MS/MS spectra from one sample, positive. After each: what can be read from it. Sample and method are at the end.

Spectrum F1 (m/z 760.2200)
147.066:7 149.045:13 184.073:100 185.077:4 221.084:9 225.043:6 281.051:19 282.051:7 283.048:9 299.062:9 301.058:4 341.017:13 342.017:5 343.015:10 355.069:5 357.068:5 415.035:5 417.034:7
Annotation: Reads as siloxane background ion. (p = 0.95). It comes off at 22.6 min.

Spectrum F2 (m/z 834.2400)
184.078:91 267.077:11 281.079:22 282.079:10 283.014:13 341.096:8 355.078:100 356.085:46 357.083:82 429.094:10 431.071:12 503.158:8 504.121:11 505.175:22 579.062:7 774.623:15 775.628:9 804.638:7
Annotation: Reads as siloxane background ion. A better scan would help confirm this. (p = 0.93). It comes off at 23.4 min.

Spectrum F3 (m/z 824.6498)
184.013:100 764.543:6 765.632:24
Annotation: Tentative composition C48H91NO7P+. A better scan would help confirm this. (p = 0.82). It comes off at 22.8 min.

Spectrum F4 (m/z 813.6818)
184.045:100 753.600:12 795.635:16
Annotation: Tentative composition C47H94N2O6P+. A better scan would help confirm this. It comes off at 23.3 min.

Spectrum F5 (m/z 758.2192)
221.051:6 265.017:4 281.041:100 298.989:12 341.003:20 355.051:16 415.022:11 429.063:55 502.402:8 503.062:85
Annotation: Reads as siloxane background ion. A better scan would help confirm this. (p = 0.93). It comes off at 22.4 min.

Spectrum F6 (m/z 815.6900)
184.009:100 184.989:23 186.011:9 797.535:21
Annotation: Tentative composition C47H94N2O6P+. The selected precursor is its M+2 isotope peak. It comes off at 23.2 min.

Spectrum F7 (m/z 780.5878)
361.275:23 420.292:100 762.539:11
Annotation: Tentative composition C45H83NO7P+. Class: Glycerophospholipids. A better scan would help confirm this. (p = 0.84). It comes off at 22.8 min.
Fragment ions: 361.275 C23H37O3+

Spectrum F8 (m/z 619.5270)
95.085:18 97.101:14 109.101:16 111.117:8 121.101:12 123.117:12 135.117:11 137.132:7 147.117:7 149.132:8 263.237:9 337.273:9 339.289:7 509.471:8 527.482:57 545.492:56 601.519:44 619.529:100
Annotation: Likely formula C39H70O5 ([M+H]+, ion C39H71O5+). (p = 0.85). It comes off at 22.3 min.
Fragment ions: 95.085 C7H11+ | 97.101 C7H13+ | 109.101 C8H13+ | 111.117 C8H15+ | 121.101 C9H13+ | 123.117 C9H15+ | 135.117 C10H15+ | 137.132 C10H17+ | 147.117 C11H15+ | 149.132 C11H17+ | 263.237 C18H31O+ | 337.273 C21H37O3+ | 339.289 C21H39O3+ | 509.471 C36H61O+ | 527.482 C36H63O2+ | 545.492 C36H65O3+ | 601.519 C39H69O4+ | 619.529 C39H71O5+ precursor

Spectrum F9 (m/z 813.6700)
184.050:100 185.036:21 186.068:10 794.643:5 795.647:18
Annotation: Tentative composition C47H92N2O6P+. The selected precursor is its M+2 isotope peak. It comes off at 22.0 min.

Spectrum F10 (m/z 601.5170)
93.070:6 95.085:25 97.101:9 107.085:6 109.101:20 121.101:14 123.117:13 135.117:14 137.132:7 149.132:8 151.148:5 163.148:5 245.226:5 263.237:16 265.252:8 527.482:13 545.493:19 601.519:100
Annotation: Tentative composition C39H69O4+. (p = 0.85). It comes off at 22.2 min.
Fragment ions: 93.070 C7H9+ | 95.085 C7H11+ | 97.101 C7H13+ | 107.085 C8H11+ | 109.101 C8H13+ | 121.101 C9H13+ | 123.117 C9H15+ | 135.117 C10H15+ | 137.132 C10H17+ | 149.132 C11H17+ | 151.148 C11H19+ | 163.148 C12H19+ | 245.226 C18H29+ | 263.237 C18H31O+ | 265.252 C18H33O+ | 527.482 C36H63O2+ | 545.493 C36H65O3+ | 601.519 C39H69O4+ precursor

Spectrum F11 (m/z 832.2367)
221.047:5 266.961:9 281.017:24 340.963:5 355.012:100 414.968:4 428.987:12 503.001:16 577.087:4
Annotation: Reads as siloxane background ion. A better scan would help confirm this. (p = 0.93). It comes off at 23.3 min.

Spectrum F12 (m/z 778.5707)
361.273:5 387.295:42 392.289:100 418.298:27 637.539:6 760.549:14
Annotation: Composition C45H81NO7P+; not identified further. It comes off at 21.6 min.

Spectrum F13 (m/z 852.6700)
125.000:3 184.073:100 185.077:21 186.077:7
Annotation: Tentatively the lipid PC O-42:5 (C50H92NO7P, [M+H]+). The selected precursor is its M+2 isotope peak. (p = 0.64). It comes off at 22.7 min.

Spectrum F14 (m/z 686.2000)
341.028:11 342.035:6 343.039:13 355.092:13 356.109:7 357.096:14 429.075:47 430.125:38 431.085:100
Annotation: Reads as siloxane background ion. A better scan would help confirm this. (p = 0.93). It comes off at 21.3 min.

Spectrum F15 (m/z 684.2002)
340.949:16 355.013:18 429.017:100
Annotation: Reads as siloxane background ion. A better scan would help confirm this. (p = 0.93). It comes off at 21.5 min.

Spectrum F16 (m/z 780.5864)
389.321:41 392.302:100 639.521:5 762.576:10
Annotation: Tentative composition C45H83NO7P+. Class: Glycerophospholipids. A better scan would help confirm this. (p = 0.79). It comes off at 22.5 min.
Fragment ions: 389.321 C29H41+ | 762.576 C45H81NO6P+

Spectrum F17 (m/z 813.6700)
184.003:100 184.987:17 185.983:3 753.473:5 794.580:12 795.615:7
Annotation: Tentative composition C47H92N2O6P+. The selected precursor is its M+2 isotope peak. It comes off at 21.9 min.

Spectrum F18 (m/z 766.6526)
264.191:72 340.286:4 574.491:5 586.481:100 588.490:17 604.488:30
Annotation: Composition C46H88NO7+; not identified further. A better scan would help confirm this. It comes off at 23.3 min.

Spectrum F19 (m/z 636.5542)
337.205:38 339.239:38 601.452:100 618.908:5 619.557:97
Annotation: Tentative composition C39H74NO5+. It comes off at 22.4 min.

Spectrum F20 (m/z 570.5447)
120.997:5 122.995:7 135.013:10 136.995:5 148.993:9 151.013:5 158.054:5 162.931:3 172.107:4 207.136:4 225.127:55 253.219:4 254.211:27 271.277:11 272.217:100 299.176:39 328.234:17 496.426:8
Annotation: Tentative composition C35H72NO4+. A better scan would help confirm this. It comes off at 22.4 min.

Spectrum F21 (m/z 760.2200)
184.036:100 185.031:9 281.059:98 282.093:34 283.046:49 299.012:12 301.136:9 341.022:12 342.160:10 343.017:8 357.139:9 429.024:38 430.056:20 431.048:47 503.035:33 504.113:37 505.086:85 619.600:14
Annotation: Reads as siloxane background ion. A better scan would help confirm this. (p = 0.93). It comes off at 22.6 min.

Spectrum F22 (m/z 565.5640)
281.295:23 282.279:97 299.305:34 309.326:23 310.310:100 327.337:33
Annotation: Likely N-[2-(hexadecanoylamino)ethyl]octadecanamide, CCCCCCCCCCCCCCCCCC(=O)NCCNC(=O)CCCCCCCCCCCCCCC or a close isomer (C36H72N2O2, [M+H]+). Class: Fatty Acyls. (p = 0.73). It comes off at 22.6 min.
Candidates for C36H72N2O2 [M+H]+, with the chance of each: 0.73 N-[2-(hexadecanoylamino)ethyl]octadecanamide, CCCCCCCCCCCCCCCCCC(=O)NCCNC(=O)CCCCCCCCCCCCCCC | 0.27 none of these
Fragment ions: 281.295 C18H37N2+ | 282.279 C18H36NO+ | 299.305 C18H39N2O+ | 309.326 C20H41N2+ | 310.310 C20H40NO+ | 327.337 C20H43N2O+

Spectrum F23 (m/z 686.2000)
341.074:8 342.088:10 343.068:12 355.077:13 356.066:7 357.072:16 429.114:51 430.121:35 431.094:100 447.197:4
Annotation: Reads as siloxane background ion. A better scan would help confirm this. (p = 0.93). It comes off at 21.5 min.

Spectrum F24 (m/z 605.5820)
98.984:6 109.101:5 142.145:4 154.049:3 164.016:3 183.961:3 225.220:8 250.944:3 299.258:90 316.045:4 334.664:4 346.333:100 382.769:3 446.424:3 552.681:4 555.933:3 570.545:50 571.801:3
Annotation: Losses from the precursor: H2O + NH3 to 570.545. Low-mass fragments fit 109.101 C8H13+. It comes off at 22.4 min.

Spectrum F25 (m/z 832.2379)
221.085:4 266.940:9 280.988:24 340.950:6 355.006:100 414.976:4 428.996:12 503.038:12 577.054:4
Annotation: Reads as siloxane background ion. A better scan would help confirm this. (p = 0.93). It comes off at 23.4 min.

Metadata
Organism: Homo sapiens
Instrument: LTQ Velos ETD
Clinical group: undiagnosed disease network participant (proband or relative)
Method: LC-MS/MS lipidomics positive mode
Material: blood plasma
Title: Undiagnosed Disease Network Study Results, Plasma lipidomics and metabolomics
